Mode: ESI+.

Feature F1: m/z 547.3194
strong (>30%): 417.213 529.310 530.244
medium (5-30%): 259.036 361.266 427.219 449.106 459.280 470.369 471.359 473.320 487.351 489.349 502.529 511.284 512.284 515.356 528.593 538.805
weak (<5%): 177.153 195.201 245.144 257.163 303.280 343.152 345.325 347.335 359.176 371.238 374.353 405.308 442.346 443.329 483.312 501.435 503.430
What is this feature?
Mass differences fit H2O to 529.310, H2O + NH3 to 512.284. Retention time: 2.3 min.

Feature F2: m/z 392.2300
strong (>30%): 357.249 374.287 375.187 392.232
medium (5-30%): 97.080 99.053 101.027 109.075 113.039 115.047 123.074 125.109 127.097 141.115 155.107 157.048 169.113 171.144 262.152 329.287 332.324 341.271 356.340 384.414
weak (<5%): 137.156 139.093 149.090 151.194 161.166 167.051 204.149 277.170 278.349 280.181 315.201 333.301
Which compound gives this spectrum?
Small ions: 127.097 C5H11N4+, 109.075 C6H9N2+. Retention time: 3.9 min.

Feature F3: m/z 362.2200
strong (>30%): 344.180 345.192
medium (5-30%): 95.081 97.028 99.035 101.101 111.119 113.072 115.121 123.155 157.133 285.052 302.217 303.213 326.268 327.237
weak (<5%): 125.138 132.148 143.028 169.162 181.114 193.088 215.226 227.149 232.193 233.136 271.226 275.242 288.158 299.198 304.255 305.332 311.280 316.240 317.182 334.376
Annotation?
Small ions: 157.133 C8H17N2O+, 97.028 C5H5O2+. Retention time: 8.3 min.

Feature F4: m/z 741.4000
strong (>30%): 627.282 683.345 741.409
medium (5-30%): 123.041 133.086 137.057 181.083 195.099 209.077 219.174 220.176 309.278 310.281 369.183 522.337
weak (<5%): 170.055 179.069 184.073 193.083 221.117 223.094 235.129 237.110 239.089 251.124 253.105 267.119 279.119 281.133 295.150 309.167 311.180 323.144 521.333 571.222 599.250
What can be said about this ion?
Small ions: 133.086 C6H13O3+. Retention time: 8.7 min.

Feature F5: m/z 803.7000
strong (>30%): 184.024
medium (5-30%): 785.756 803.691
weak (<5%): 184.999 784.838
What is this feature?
Best ion formula, uncertain: C46H96N2O6P+. A better scan would help confirm this. Retention time: 24.1 min.

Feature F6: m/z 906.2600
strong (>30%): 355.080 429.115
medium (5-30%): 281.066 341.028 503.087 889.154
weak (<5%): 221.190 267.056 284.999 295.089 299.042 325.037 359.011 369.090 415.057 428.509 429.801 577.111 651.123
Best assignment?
Reads as siloxane background ion. A better scan would help confirm this. Retention time: 24.2 min.

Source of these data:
Species: Homo sapiens
Instrument: LTQ Velos ETD
Material: blood plasma
Method: LC-MS/MS lipidomics, positive mode
Title: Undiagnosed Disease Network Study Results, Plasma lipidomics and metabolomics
